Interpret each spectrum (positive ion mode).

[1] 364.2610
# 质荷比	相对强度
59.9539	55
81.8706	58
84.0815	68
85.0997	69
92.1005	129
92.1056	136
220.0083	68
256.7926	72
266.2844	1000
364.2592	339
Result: Composition C18H39NO4P+; not identified further. May be an in-source fragment. tR 3.0 min. CE 30.

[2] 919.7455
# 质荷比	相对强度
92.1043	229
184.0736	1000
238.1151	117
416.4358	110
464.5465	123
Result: A weak lead: PS O-45:1, C51H100NO9P, [M+NH4]+. This scan alone may not settle the call. Estimated probability 0.69. tR 3.0 min. CE 30.
Peaks:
- 184.0736 C5H15NO4P+

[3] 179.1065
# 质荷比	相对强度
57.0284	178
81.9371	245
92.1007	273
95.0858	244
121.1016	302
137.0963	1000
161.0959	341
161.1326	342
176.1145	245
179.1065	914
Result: Composition C11H15O2+; not identified further. This scan alone may not settle the call. tR 3.0 min. CE 30.

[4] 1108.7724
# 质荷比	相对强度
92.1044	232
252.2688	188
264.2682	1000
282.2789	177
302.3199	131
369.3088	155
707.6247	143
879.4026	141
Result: Ion formula probably C58H110NO18+. tR 3.0 min. CE 30.

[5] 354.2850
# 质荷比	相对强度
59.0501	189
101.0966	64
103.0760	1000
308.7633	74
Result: Ion formula probably C17H40NO6+. Estimated probability 0.53. tR 3.0 min. CE 30.
Peaks:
- 59.0501 C3H7O+
- 101.0966 C6H13O+
- 103.0760 C5H11O2+

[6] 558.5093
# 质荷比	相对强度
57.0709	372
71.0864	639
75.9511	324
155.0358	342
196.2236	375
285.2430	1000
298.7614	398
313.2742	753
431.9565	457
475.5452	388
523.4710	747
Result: Ion formula probably C33H68NO5+. tR 3.0 min. CE 30.

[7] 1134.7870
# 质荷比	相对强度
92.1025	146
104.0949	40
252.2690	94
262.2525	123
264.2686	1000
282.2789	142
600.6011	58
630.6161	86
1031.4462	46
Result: Composition C60H112NO18+; not identified further. This scan alone may not settle the call. tR 3.1 min. CE 30.

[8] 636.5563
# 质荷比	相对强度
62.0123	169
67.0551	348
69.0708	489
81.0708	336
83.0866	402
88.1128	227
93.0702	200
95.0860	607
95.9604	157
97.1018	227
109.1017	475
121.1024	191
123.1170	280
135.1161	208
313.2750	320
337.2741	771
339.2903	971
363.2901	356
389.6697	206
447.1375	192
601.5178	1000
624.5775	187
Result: Composition C39H74NO5+; not identified further. This scan alone may not settle the call. Estimated probability 0.98. tR 3.1 min. CE 30.
Peaks:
- 67.0551 C5H7+
- 69.0708 C5H9+
- 81.0708 C6H9+
- 83.0866 C6H11+
- 93.0702 C7H9+
- 95.0860 C7H11+
- 97.1018 C7H13+
- 109.1017 C8H13+
- 121.1024 C9H13+
- 123.1170 C9H15+
- 313.2750 C19H37O3+
- 339.2903 C21H39O3+
- 363.2901 C23H39O3+

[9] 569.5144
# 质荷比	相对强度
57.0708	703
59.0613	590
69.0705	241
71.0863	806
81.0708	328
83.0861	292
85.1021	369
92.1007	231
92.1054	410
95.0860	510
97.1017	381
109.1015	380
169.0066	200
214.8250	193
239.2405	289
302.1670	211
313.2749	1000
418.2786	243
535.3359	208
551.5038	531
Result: C35H69O5+; most likely C35H68O5 as [M+H]+. No structure assigned. Estimated probability 0.95. tR 3.1 min. CE 30.
Peaks:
- 57.0708 C4H9+
- 69.0705 C5H9+
- 71.0863 C5H11+
- 81.0708 C6H9+
- 83.0861 C6H11+
- 85.1021 C6H13+
- 95.0860 C7H11+
- 97.1017 C7H13+
- 109.1015 C8H13+
- 313.2749 C19H37O3+

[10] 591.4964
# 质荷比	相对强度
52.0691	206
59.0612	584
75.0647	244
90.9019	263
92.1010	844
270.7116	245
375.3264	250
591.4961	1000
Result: Composition C35H68NaO5+; not identified further. This ion alone may not settle the call. Some main peaks are unassigned, so the spectrum may be mixed. tR 3.1 min. CE 30.

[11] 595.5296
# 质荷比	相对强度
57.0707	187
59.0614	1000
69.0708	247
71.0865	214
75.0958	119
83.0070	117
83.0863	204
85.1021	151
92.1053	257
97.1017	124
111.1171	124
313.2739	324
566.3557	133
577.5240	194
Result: Ion formula probably C37H71O5+. tR 3.1 min. CE 30.

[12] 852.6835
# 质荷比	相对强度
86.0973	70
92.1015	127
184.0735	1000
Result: Ion formula probably C48H96NNaO7P+. This ion alone may not settle the call. Estimated probability 0.85. tR 3.2 min. CE 30.
Peaks:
- 86.0973 C5H12N+

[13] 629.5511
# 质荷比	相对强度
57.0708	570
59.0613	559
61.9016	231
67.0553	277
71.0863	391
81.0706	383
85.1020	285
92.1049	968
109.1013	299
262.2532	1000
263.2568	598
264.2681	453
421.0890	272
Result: By mass alone: 109.1013 C8H13+, 85.1020 C6H13+, 81.0706 C6H9+, 71.0863 C5H11+, 59.0613 C2H7N2+, 57.0708 C4H9+. tR 3.2 min. CE 30.

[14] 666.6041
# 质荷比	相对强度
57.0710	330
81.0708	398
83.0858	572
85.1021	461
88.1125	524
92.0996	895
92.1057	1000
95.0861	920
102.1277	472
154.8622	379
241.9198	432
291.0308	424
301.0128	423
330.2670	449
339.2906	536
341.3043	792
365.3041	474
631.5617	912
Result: Ion formula probably C41H80NO5+. tR 3.3 min. CE 30.

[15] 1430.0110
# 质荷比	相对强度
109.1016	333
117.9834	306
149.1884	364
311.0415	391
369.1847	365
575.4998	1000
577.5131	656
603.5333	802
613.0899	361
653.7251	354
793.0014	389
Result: Ion formula probably C79H147O17P2+. Some main peaks are unassigned, so the spectrum may be mixed. tR 3.3 min. CE 30.

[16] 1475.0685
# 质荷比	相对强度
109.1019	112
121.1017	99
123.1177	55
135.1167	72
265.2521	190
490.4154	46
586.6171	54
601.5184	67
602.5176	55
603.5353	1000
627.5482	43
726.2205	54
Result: Composition C81H154NO17P2+; not identified further. Some main peaks are unassigned, so the spectrum may be mixed. tR 3.3 min. CE 30.

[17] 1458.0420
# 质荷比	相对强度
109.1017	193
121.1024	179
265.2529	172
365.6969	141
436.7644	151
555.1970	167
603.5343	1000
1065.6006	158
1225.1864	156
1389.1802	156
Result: Ion formula probably C81H151O17P2+. Some main peaks are unassigned, so the spectrum may be mixed. tR 3.3 min. CE 30.

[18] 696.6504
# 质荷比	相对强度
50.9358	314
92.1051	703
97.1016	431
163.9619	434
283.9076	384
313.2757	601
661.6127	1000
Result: Ion formula probably C43H86NO5+. tR 3.4 min. CE 30.

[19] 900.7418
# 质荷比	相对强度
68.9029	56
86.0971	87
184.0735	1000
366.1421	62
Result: C52H103NO8P+; most likely C52H102NO8P as [M+H]+. No structure assigned. Estimated probability 0.88. tR 3.4 min. CE 30.
Peaks:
- 86.0971 C5H12N+
- 184.0735 C5H15NO4P+

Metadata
Organism: Homo sapiens
Mass spectrometer: Thermo Q Exactive Orbitrap
Sample metadata: material: melanoma cells; strain: A375; method: positive ion mode, C18 reversed phase; extract: methanol; chromatography: Reversed phase; Phenomenex Kinetex C18 (30 x 2.1mm,1.7 um)
Study: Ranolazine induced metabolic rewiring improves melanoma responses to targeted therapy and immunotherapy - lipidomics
